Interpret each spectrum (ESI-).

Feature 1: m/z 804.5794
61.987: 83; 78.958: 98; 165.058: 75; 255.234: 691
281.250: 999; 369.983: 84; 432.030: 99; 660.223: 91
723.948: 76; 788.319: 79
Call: Ion formula C43H83NO10P-; adduct and structure open. A better scan would help confirm this. RT 845 s. Collision energy 30.

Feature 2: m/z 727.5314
125.888: 43; 165.048: 98; 165.103: 46; 253.279: 47
279.234: 60 [C18H31O2-]; 281.250: 999 [C18H33O2-]; 283.267: 48; 432.050: 53
656.838: 59; 660.182: 75
Call: Tentatively CCCCCCCCC=CCCCCCCCC(=O)OCC(COP(=O)(O)OCC)OC(=O)CCCCCCCC=CCCCCCCCC or a related isomer (C41H77O8P, [M-H]-). A better scan would help confirm this. Confidence 0.62. RT 845 s. Collision energy 30.
Candidates for C41H77O8P [M-H]-, with the chance of each: CCCCCCCCC=CCCCCCCCC(=O)OCC(COP(=O)(O)OCC)OC(=O)CCCCCCCC=CCCCCCCCC (42%); none of these (58%)

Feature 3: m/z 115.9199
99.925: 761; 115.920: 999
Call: Likely inorganic or metal-containing ion. Confidence 0.80. RT 846 s. Collision energy 30.

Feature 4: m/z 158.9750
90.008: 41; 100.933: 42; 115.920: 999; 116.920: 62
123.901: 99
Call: Likely inorganic or metal-containing ion. Confidence 0.80. RT 846 s. Collision energy 30.

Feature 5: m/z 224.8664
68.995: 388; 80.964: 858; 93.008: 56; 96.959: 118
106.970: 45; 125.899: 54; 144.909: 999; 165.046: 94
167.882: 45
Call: Likely inorganic or metal-containing ion. Confidence 0.80. RT 846 s. Collision energy 30.

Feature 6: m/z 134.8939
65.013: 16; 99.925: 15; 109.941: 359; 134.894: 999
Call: Likely inorganic or metal-containing ion. Confidence 0.80. RT 847 s. Collision energy 30.

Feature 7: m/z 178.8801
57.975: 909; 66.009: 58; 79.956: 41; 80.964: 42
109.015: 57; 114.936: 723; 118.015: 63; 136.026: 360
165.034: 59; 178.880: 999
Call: Likely inorganic or metal-containing ion. Confidence 0.80. RT 847 s. Collision energy 30.

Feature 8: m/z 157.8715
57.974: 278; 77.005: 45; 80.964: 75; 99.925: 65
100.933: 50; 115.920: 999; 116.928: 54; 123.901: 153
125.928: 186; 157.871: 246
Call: Likely inorganic or metal-containing ion. Confidence 0.80. The spectrum may be mixed. RT 848 s. Collision energy 30.

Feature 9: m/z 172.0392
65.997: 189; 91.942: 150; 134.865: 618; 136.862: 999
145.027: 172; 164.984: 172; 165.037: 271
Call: Likely inorganic or metal-containing ion. Confidence 0.80. RT 848 s. Collision energy 30.

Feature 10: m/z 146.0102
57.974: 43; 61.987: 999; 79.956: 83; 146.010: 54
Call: Likely inorganic or metal-containing ion. A better scan would help confirm this. Confidence 0.77. RT 848 s. Collision energy 30.

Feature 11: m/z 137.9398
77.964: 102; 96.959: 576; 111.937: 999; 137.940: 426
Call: Likely inorganic or metal-containing ion. Confidence 0.80. RT 848 s. Collision energy 30.

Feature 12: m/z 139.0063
79.956: 50; 94.980: 108 [CH3O3S-]; 96.959: 999 [HO4S-]; 97.930: 149
113.934: 71; 139.006: 280 [precursor]
Call: Ion C3H7O4S-, likely [M-H]- of C3H8O4S; structure open. Confidence 0.85. RT 850 s. Collision energy 30.
Candidates for C3H8O4S [M-H]-, with the chance of each: propan-2-yl hydrogen sulfate, CC(C)OS(=O)(=O)O (24%); propyl hydrogen sulfate, CCCOS(=O)(=O)O (21%); 2-hydroxypropane-1-sulfonic acid, CC(O)CS(=O)(=O)O (5%); none of these (50%)

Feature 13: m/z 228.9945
68.994: 240 [CF3-]; 112.985: 999 [C2F3O2-]; 137.043: 160; 165.060: 349
165.119: 203
Call: Best ion formula, uncertain: C4H3F6O4-. Confidence 0.85. RT 850 s. Collision energy 30.

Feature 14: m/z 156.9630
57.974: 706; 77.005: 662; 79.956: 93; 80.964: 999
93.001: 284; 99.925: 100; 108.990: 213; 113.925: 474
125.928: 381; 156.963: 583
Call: Likely inorganic or metal-containing ion. Confidence 0.80. RT 850 s. Collision energy 30.

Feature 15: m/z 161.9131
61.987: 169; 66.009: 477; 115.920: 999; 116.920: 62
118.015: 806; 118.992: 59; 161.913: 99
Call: Likely inorganic or metal-containing ion. Confidence 0.80. The spectrum may be mixed. RT 850 s. Collision energy 30.

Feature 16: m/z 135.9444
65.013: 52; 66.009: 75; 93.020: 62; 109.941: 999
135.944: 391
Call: Likely inorganic or metal-containing ion. A better scan would help confirm this. Confidence 0.72. RT 851 s. Collision energy 30.

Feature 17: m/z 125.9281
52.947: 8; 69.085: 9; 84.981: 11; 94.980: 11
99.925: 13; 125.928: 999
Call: Likely inorganic or metal-containing ion. Confidence 0.65. RT 851 s. Collision energy 30.

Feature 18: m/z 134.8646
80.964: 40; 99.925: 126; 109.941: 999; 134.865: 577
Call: Likely inorganic or metal-containing ion. Confidence 0.80. The spectrum may be mixed. RT 851 s. Collision energy 30.

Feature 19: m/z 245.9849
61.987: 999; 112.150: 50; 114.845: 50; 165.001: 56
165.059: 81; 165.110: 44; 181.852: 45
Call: Likely inorganic or metal-containing ion. A better scan would help confirm this. Confidence 0.78. RT 851 s. Collision energy 30.

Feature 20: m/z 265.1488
76.963: 55; 84.068: 51; 96.959: 936 [HO4S-]; 151.104: 58
165.057: 117 [C6H13O3S-]; 232.051: 61; 265.149: 999 [precursor]
Call: Tentatively Dodecyl sulfate, CCCCCCCCCCCCOS(=O)(=O)O or a related isomer (C12H26O4S, [M-H]-). Class: Organic sulfuric acids and derivatives. Confidence 0.52. RT 852 s. Collision energy 30.
Candidates for C12H26O4S [M-H]-, with the chance of each: Dodecyl sulfate, CCCCCCCCCCCCOS(=O)(=O)O (52%); dodecan-4-yl hydrogen sulfate, CCCCCCCCC(CCC)OS(=O)(=O)O (3%); none of these (45%)

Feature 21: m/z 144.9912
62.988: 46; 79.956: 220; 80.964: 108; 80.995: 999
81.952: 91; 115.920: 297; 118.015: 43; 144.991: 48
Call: Likely inorganic or metal-containing ion. Confidence 0.80. RT 852 s. Collision energy 30.

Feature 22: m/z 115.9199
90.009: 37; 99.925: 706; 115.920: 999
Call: Likely inorganic or metal-containing ion. Confidence 0.80. RT 852 s. Collision energy 30.

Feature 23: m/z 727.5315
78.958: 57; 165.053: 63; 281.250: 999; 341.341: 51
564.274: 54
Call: Tentatively CCCCCCCCC=CCCCCCCCC(=O)OCC(COP(=O)(O)OCC)OC(=O)CCCCCCCC=CCCCCCCCC or a related isomer (C41H77O8P, [M-H]-). RT 853 s. Collision energy 30.

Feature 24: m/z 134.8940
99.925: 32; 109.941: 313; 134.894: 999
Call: Likely inorganic or metal-containing ion. Confidence 0.80. RT 854 s. Collision energy 30.

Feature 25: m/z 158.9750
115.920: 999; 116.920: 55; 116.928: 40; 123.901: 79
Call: Likely inorganic or metal-containing ion. Confidence 0.80. RT 854 s. Collision energy 30.

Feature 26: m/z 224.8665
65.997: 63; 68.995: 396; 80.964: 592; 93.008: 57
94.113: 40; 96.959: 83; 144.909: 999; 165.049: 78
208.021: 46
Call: Likely inorganic or metal-containing ion. Confidence 0.80. RT 854 s. Collision energy 30.

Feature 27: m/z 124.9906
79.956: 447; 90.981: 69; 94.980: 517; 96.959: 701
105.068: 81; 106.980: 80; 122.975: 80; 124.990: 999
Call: Likely inorganic or metal-containing ion. Confidence 0.80. RT 854 s. Collision energy 30.

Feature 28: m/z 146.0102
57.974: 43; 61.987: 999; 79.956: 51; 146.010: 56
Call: Likely inorganic or metal-containing ion. A better scan would help confirm this. Confidence 0.78. RT 855 s. Collision energy 30.

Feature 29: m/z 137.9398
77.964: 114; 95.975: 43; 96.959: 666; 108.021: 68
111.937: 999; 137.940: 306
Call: Likely inorganic or metal-containing ion. Confidence 0.80. RT 855 s. Collision energy 30.

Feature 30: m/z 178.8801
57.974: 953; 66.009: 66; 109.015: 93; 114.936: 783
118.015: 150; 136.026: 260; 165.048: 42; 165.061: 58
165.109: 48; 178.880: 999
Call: Likely inorganic or metal-containing ion. Confidence 0.80. RT 855 s. Collision energy 30.

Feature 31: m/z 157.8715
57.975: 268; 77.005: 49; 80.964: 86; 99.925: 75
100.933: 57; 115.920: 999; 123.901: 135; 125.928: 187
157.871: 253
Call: Likely inorganic or metal-containing ion. Confidence 0.80. The spectrum may be mixed. RT 856 s. Collision energy 30.

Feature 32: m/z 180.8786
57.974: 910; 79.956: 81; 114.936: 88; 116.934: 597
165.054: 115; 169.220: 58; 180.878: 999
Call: Likely inorganic or metal-containing ion. Confidence 0.80. RT 856 s. Collision energy 30.

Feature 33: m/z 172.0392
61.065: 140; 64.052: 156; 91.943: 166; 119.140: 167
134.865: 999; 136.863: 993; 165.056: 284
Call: Likely inorganic or metal-containing ion. Confidence 0.80. RT 856 s. Collision energy 30.

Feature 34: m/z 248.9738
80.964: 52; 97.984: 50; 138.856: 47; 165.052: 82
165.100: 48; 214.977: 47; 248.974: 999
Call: Likely inorganic or metal-containing ion. Confidence 0.65. RT 858 s. Collision energy 30.

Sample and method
Sample origin: Homo sapiens
Mass spectrometer: Thermo Q Exactive Orbitrap
Method: negative mode, reversed phase
Strain: T24 bladder cancer cell line
Treatment: normoxia (control)
Time: 24 h
Material: cultured cells
Sample metadata: sample source: T24 cells
Project: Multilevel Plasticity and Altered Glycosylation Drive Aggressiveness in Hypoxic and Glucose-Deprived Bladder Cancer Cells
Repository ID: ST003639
